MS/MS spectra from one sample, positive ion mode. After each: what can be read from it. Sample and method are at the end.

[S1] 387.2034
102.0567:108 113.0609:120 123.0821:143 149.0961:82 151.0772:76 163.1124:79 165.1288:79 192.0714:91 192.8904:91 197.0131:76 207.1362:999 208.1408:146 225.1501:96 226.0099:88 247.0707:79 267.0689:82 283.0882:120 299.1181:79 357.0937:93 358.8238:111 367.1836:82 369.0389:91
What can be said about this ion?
Ion formula probably C20H27N4O4+. Retention 2.3 min.
Structure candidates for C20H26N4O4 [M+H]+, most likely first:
Cn1c(=O)c2c(ncn2CCOC(=O)C2C3CC4CC(C3)CC2C4)n(C)c1=O: 0.10
Cn1c(=O)c2c(ncn2CCOC(=O)C23CC4CC(CC(C4)C2)C3)n(C)c1=O: 0.05
something else: 0.85
Peak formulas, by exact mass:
m/z 149.0961 C10H13O+
m/z 163.1124 C11H15O+
m/z 207.1362 C11H17N3O+•
m/z 247.0707 C12H11N2O4+

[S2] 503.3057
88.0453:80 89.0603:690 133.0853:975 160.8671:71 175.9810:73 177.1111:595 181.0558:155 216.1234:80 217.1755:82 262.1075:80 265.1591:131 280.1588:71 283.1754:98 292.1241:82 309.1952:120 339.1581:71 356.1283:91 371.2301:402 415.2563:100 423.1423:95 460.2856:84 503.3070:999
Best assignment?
Likely undecaethylene glycol, OCCOCCOCCOCCOCCOCCOCCOCCOCCOCCOCCO (C22H46O12, [M+H]+). Likely class: Organooxygen compounds. Retention 2.6 min.
Structure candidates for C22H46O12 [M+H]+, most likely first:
undecaethylene glycol, OCCOCCOCCOCCOCCOCCOCCOCCOCCOCCOCCO: 0.83
something else: 0.17
Peak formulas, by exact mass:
m/z 89.0603 C4H9O2+ (*CCOCCO)
m/z 133.0853 C6H13O3+ (*CCOCCOCCO)
m/z 177.1111 C8H17O4+ (*CCOCCOCCOCCO)
m/z 265.1591 C19H21O+
m/z 283.1754 C12H27O7+ (*OCCOCCOCCOCCOCCOCCO)
m/z 503.3070 precursor

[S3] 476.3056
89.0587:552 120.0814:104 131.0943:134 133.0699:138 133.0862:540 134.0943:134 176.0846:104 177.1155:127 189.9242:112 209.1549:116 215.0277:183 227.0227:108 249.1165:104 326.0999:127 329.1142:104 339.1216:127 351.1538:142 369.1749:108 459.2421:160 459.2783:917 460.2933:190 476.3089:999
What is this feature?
Likely decaethylene glycol, OCCOCCOCCOCCOCCOCCOCCOCCOCCOCCO (C20H42O11, [M+NH4]+). Retention 2.6 min.
Structure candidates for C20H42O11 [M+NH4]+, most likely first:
decaethylene glycol, OCCOCCOCCOCCOCCOCCOCCOCCOCCOCCO: 0.83
something else: 0.17
Peak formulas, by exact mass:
m/z 89.0587 C4H9O2+ (*CCOCCO)
m/z 133.0862 C6H13O3+ (*CCOCCOCCO)
m/z 177.1155 C11H15NO+•
m/z 459.2783 C20H43O11+ loss of NH3
m/z 476.3089 precursor

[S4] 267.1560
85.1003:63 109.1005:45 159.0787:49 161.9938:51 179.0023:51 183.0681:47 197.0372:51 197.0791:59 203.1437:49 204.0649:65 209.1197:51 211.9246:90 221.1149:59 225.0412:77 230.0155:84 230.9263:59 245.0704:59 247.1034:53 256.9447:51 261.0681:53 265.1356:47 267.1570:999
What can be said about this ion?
Ion formula probably C13H24NaO4+. The call may need more than this one scan. Retention 2.3 min.

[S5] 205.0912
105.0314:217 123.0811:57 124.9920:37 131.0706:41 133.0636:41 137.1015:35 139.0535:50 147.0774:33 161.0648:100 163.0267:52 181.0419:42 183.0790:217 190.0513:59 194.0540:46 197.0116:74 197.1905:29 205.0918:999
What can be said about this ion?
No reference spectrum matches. No formula scored well. Low-mass fragments fit 131.0706 C6H11O3+. Retention 2.3 min.

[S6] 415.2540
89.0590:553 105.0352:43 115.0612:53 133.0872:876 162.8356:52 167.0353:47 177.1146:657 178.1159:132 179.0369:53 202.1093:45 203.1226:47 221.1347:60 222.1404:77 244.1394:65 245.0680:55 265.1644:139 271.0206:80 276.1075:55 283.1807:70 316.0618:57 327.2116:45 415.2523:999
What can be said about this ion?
The ion is C18H39O10+. This scan alone may not settle the call. Retention 2.4 min.

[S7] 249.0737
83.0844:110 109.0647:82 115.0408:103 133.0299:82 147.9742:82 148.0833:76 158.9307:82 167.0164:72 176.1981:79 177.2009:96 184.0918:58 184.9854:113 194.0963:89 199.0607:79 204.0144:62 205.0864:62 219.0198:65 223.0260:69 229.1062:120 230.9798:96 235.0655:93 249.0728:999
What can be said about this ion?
Ion formula probably C11H14NaO5+. This scan alone may not settle the call. Retention 2.5 min.

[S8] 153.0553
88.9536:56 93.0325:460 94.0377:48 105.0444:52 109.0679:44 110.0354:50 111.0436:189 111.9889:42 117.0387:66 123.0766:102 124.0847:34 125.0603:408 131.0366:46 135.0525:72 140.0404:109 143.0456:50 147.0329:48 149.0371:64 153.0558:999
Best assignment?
Likely formula C8H8O3 ([M+H]+, ion C8H9O3+). Retention 2.2 min.
Structure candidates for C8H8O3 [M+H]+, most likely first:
Vanillin, COc1cc(C=O)ccc1O: 0.29
something else: 0.71
Peak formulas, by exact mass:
m/z 93.0325 C6H5O+ loss of C2H4O2
m/z 110.0354 C6H6O2+•
m/z 111.0436 C6H7O2+ loss of C2H2O
m/z 125.0603 C7H9O2+ loss of CO
m/z 153.0558 precursor

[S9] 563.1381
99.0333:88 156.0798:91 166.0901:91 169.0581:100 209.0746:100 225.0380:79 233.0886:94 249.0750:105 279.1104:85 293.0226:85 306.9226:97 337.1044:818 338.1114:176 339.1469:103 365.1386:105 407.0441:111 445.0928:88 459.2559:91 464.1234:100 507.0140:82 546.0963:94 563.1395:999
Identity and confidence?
Ion formula probably C24H28NaO14+. This scan alone may not settle the call. Retention 2.6 min.
Peak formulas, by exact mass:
m/z 249.0750 C13H13O5+
m/z 337.1044 C18H18NaO5+
m/z 338.1114 C18H19NaO5+•
m/z 365.1386 C22H21O5+
m/z 445.0928 C16H22NaO13+
m/z 563.1395 precursor

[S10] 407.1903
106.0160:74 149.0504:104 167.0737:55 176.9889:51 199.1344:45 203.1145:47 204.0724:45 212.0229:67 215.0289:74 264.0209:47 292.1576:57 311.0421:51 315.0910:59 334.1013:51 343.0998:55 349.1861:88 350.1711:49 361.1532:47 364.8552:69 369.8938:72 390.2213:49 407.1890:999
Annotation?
Ion formula probably C16H32NaO10+. This scan alone may not settle the call. Retention 2.3 min.

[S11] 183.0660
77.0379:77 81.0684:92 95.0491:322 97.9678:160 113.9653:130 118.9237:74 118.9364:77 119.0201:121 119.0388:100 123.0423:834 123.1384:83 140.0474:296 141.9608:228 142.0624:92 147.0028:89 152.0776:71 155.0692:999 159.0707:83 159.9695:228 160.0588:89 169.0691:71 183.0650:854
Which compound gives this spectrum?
The ion is C9H11O4+. This scan alone may not settle the call. Retention 2.4 min.

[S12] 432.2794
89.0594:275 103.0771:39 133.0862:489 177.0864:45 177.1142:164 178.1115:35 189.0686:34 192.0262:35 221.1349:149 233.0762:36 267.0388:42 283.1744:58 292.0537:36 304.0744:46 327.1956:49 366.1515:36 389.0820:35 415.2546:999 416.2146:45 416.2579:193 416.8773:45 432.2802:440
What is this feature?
Likely Nonaethylene glycol, OCCOCCOCCOCCOCCOCCOCCOCCOCCO (C18H38O10, [M+NH4]+). Likely class: Organooxygen compounds. Retention 2.4 min.
Structure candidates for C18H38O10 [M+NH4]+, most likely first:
Nonaethylene glycol, OCCOCCOCCOCCOCCOCCOCCOCCOCCO: 0.83
something else: 0.17
Peak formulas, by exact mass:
m/z 89.0594 C4H9O2+ (*CCOCCO)
m/z 133.0862 C6H13O3+ (*CCOCCOCCO)
m/z 177.1142 C11H15NO+•
m/z 283.1744 C12H27O7+ (*OCCOCCOCCOCCOCCOCCO)
m/z 415.2546 C18H39O10+ loss of NH3
m/z 432.2802 precursor

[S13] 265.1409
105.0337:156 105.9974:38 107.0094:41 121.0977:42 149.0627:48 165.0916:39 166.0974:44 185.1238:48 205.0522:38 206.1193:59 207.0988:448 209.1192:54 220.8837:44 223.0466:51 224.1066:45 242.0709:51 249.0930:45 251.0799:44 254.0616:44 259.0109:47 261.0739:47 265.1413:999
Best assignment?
Ion formula probably C13H22NaO4+. Retention 2.5 min.
Peak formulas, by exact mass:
m/z 105.0337 C7H5O+
m/z 107.0094 C4H4NaO2+
m/z 165.0916 C10H13O2+
m/z 207.0988 C10H16NaO3+ loss of C3H6O
m/z 265.1413 precursor

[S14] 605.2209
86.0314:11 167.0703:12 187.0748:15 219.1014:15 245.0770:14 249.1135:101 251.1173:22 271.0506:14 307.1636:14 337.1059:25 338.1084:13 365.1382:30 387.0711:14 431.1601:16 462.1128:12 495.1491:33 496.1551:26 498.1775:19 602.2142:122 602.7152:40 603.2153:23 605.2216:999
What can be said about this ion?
The ion is C28H38NaO13+. This scan alone may not settle the call. Retention 2.6 min.

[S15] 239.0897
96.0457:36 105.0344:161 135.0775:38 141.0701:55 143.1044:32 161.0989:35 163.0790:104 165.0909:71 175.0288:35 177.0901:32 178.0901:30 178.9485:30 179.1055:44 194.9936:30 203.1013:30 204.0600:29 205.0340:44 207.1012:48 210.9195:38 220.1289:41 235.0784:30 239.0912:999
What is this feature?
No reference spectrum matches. No formula scored well. Low-mass fragments fit 141.0701 C11H9+. Retention 2.5 min.

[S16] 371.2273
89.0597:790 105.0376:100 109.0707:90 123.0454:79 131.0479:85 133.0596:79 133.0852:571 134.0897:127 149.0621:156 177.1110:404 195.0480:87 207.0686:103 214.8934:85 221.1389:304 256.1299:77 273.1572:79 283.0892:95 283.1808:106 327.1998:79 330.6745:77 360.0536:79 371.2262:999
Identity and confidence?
Ion formula probably C16H35O9+. Retention 2.3 min.
Peak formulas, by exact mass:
m/z 89.0597 C4H9O2+
m/z 133.0852 C6H13O3+
m/z 177.1110 C8H17O4+
m/z 221.1389 C10H21O5+
m/z 327.1998 C14H31O8+ loss of C2H4O
m/z 371.2262 precursor

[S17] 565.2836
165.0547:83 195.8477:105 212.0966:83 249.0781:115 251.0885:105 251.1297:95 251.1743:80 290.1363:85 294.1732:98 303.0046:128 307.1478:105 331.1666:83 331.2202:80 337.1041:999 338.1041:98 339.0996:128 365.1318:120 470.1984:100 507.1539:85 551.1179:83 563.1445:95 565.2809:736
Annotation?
Ion formula probably C24H46NaO13+. Another ion of the same compound would help confirm this. Retention 2.6 min.

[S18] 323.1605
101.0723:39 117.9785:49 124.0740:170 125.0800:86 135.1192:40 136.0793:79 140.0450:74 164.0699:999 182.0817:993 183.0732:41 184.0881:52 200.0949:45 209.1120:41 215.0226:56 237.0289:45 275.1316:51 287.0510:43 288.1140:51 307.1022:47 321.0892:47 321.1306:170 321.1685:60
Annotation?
Likely formula C16H22N2O5 ([M+H]+, ion C16H23N2O5+). This scan alone may not settle the call. Retention 2.6 min.
Peak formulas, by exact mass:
m/z 164.0699 C9H10NO2+
m/z 182.0817 C9H12NO3+
m/z 209.1120 C7H17N2O5+

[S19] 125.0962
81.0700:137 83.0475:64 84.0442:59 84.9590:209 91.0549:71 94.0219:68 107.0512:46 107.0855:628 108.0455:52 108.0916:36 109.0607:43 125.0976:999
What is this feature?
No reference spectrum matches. No formula scored well. Mass differences fit H2O to 107.0855. Low-mass fragments fit 107.0855 C8H11+, 81.0700 C6H9+. Retention 2.4 min.

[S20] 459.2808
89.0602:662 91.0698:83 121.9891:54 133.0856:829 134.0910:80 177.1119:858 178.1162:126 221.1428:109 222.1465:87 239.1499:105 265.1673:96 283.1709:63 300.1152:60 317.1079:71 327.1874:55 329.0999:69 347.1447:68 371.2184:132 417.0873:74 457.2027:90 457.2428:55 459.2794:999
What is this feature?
Likely decaethylene glycol, OCCOCCOCCOCCOCCOCCOCCOCCOCCOCCO (C20H42O11, [M+H]+). Likely class: Organooxygen compounds. Retention 2.5 min.
Structure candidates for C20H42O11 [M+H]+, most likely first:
decaethylene glycol, OCCOCCOCCOCCOCCOCCOCCOCCOCCOCCO: 0.83
something else: 0.17
Peak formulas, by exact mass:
m/z 89.0602 C4H9O2+ (*CCOCCO)
m/z 133.0856 C6H13O3+ (*CCOCCOCCO)
m/z 177.1119 C8H17O4+ (*CCOCCOCCOCCO)
m/z 239.1499 C10H23O6+ (*OCCOCCOCCOCCOCCO)
m/z 317.1079 C10H21O11+
m/z 459.2794 precursor

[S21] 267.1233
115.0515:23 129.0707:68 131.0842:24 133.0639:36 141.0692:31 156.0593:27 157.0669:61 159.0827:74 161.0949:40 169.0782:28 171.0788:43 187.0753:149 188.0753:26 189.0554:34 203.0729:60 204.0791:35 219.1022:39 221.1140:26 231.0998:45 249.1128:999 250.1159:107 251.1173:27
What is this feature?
Likely formula C14H18O5 ([M+H]+, ion C14H19O5+). This scan alone may not settle the call. Retention 2.6 min.
Peak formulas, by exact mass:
m/z 161.0949 C11H13O+
m/z 187.0753 C12H11O2+ loss of C2H8O3
m/z 249.1128 C14H17O4+ loss of H2O

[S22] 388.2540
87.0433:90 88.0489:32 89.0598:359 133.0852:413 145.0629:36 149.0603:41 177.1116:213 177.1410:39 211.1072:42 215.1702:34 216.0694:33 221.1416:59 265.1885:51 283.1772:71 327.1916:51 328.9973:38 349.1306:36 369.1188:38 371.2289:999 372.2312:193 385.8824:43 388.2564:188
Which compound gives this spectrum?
Likely Octaethylene glycol, OCCOCCOCCOCCOCCOCCOCCOCCO (C16H34O9, [M+NH4]+). Likely class: Organooxygen compounds. Retention 2.3 min.
Structure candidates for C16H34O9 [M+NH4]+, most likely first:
Octaethylene glycol, OCCOCCOCCOCCOCCOCCOCCOCCO: 0.87
something else: 0.13
Peak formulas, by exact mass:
m/z 87.0433 C4H7O2+
m/z 89.0598 C4H9O2+ (*CCOCCO)
m/z 133.0852 C6H13O3+ (*CCOCCOCCO)
m/z 149.0603 C9H9O2+
m/z 177.1116 C8H17O4+ (*CCOCCOCCOCCO)
m/z 371.2289 C16H35O9+ loss of NH3
m/z 388.2564 precursor

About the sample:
Species: Homo sapiens
Acquired on: maXis
This injection: material: feces
Title: Danone fermentation study
